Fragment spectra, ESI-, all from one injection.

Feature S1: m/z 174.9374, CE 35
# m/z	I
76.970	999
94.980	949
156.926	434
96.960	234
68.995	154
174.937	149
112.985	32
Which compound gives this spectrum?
Likely inorganic or metal-containing ion. (p = 0.80). Retention 558 s.

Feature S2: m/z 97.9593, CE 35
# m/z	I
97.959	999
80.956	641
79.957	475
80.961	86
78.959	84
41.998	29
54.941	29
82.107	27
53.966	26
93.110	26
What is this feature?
Likely inorganic or metal-containing ion. (p = 0.80). Retention 559 s.

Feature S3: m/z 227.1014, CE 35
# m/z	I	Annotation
145.098	999	C6H13N2O2- loss of C2H3NaO2
131.082	436	C5H11N2O2- loss of C3H5NaO2
89.024	280	C3H5O3-
59.013	228	C2H3O2-
68.995	56	CH2NaO2-
43.019	30
Which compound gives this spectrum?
C8H16N2NaO4-; most likely C7H16N2O2 as [M-H+HCOONa]-. No structure assigned. Another ion of the same compound would help confirm this. (p = 0.86). Retention 562 s.

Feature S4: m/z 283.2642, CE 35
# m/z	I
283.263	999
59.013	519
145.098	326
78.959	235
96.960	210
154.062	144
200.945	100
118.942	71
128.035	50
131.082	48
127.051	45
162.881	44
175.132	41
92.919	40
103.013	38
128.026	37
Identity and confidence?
Composition C18H35O2-; not identified further. Retention 562 s.

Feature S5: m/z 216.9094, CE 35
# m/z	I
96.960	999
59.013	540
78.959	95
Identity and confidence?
Likely inorganic or metal-containing ion. (p = 0.80) The spectrum may be mixed. Retention 562 s.

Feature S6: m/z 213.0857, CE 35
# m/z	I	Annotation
131.082	999	C5H11N2O2- loss of C2H3NaO2
59.013	111	C2H3O2-
68.995	72	CH2NaO2-
75.008	52	C2H3O3-
Which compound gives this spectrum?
C7H14N2NaO4-; most likely C6H14N2O2 as [M-H+HCOONa]-. No structure assigned. Another ion of the same compound would help confirm this. (p = 0.75). Retention 562 s.

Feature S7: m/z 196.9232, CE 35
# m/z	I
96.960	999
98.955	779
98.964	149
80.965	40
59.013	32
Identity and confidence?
Likely inorganic or metal-containing ion. (p = 0.80). Retention 558 s.

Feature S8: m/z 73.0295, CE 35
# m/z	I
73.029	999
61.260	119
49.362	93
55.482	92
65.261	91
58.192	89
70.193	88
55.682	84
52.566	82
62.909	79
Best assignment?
Ion formula probably C3H5O2-. A better scan would help confirm this. Retention 559 s.

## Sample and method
Sample origin: Homo sapiens
MS platform: Thermo Orbitrap Fusion Lumos Tribrid
Method: HILIC negative
Material: bone marrow serum
Treatment: CD19 CAR T cell therapy
Clinical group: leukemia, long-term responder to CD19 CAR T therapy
Time: day 28 after CAR T infusion
This injection: sample source: Bone marrow serum
Project: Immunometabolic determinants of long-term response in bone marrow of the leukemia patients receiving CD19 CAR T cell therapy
